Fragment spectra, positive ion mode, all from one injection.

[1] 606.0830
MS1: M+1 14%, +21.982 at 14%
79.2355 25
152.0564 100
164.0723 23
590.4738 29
Guanosine diphosphate mannose, Nc1nc2c(ncn2C2OC(COP(=O)(O)OP(=O)(O)OC3OC(CO)C(O)C(O)C3O)C(O)C2O)c(=O)[nH]1 or a close isomer (C16H25N5O16P2, [M+H]+). Likely class: Purine nucleotides. Confidence 0.90. Eluted at 12.2 min. Collision energy 50.
Peak assignments: 152.0564 C5H6N5O+
Possible structures for C16H25N5O16P2 [M+H]+ (probability): Guanosine diphosphate mannose, Nc1nc2c(ncn2C2OC(COP(=O)(O)OP(=O)(O)OC3OC(CO)C(O)C(O)C3O)C(O)C2O)c(=O)[nH]1 (0.49); Nc1nc2c(ncn2C2OC(COP(=O)(OC(CO)C(O)C(O)C(O)C=O)OP(=O)(O)O)C(O)C2O)c(=O)[nH]1 (0.06); Nc1nc2c(ncn2C2OC(C(OP(=O)(O)OP(=O)(O)O)C3OC(CO)C(O)C(O)C3O)C(O)C2O)c(=O)[nH]1 (0.04); NC1=NC(=O)C2N=CN(C3OC(COP(=O)(O)OP(=O)(O)OC4OC(CO)C(O)C(O)C4O)C(O)C3O)C2=N1 (0.03); other (0.38)

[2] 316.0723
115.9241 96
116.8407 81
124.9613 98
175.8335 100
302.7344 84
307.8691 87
Best ion formula, uncertain: C10H19KN3O4S+. Another ion of the same compound would help confirm this. Much of the strong signal is not assigned to this ion. Eluted at 7.1 min. Collision energy 50.

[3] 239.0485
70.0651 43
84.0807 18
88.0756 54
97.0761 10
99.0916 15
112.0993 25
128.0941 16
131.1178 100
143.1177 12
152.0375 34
No formula scored well. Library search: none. The spectrum may be mixed. Eluted at 9.7 min. Collision energy 50.

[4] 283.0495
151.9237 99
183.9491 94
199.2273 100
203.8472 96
Reads as inorganic or metal-containing ion. Confidence 0.65. Eluted at 8.3 min. Collision energy 50.

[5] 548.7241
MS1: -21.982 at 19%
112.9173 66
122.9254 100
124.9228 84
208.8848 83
Reads as inorganic or metal-containing ion. Confidence 0.65. Eluted at 7.7 min. Collision energy 50.

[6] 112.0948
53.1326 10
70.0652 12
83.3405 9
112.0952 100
Ion formula C6H11N2+; adduct and structure open. What was isolated is the M+1 isotope of that ion. Eluted at 6.4 min. Collision energy 50.

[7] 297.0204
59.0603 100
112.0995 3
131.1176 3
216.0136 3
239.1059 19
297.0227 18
Ranked ion formulas (unconfirmed): C8H13N2O6S2+ 0.11. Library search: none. Eluted at 9.7 min. Collision energy 50.

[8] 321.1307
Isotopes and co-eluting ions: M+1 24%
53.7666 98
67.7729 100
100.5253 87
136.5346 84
Best ion formula, uncertain: C12H26KO7+. Another ion of the same compound would help confirm this. Much of the strong signal is not assigned to this ion. Eluted at 7.7 min. Collision energy 50.

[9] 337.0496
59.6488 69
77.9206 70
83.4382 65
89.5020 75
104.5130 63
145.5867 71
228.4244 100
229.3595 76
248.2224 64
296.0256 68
Best ion formula, uncertain: C20H11ClN2Na+. Another ion of the same compound would help confirm this. Much of the strong signal is not assigned to this ion. Eluted at 9.8 min. Collision energy 50.

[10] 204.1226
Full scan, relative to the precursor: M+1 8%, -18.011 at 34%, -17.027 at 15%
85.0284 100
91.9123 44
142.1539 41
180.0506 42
Ion formula C9H18NO4+; adduct and structure open. Much of the strong signal is not assigned to this ion. Eluted at 9.2 min. Collision energy 50.

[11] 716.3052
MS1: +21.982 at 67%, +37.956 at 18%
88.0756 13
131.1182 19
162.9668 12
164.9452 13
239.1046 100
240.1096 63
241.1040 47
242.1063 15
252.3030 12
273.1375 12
No formula scored well. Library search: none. Eluted at 9.7 min. Collision energy 50.

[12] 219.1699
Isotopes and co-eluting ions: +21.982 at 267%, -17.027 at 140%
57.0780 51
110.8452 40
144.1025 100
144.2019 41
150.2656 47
Best ion formula, uncertain: C10H23N2O3+. Much of the strong signal is not assigned to this ion. Eluted at 5.7 min. Collision energy 50.

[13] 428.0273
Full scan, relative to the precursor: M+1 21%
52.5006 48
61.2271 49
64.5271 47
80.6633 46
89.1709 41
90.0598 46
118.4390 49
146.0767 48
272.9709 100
Reads as inorganic or metal-containing ion. A better scan would help confirm this. Confidence 0.78. Eluted at 12.0 min. Collision energy 50.

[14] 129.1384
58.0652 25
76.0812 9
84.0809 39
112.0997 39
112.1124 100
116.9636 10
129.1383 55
Likely formula C7H16N2 ([M+H]+, ion C7H17N2+). Confidence 0.89. The spectrum may be mixed. Eluted at 12.3 min. Collision energy 50.
Peak assignments: 58.0652 C3H8N+ loss of C4H9N; 84.0809 C5H10N+ loss of C2H7N; 112.1124 C7H14N+ loss of NH3; 129.1383 precursor
Possible structures for C7H16N2 [M+H]+ (probability): 3-pyrrolidin-1-ylpropan-1-amine, NCCCN1CCCC1 (0.11); other (0.89)

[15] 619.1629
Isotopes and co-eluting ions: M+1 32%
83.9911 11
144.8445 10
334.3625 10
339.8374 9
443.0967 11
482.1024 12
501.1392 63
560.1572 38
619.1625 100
Best ion formula, uncertain: C27H32NaO15+. A better scan would help confirm this. Confidence 0.82. Eluted at 5.5 min. Collision energy 50.
Peak assignments: 443.0967 C22H19O10+; 482.1024 C19H23NaO13+•; 501.1392 C25H25O11+; 619.1625 precursor

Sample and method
Species: Homo sapiens (uninfected)
Mass spectrometer: Thermo Orbitrap Exploris 240
Dose: 41 µM
Health: uninfected
Material: red blood cells
Time: 8 h
Sample: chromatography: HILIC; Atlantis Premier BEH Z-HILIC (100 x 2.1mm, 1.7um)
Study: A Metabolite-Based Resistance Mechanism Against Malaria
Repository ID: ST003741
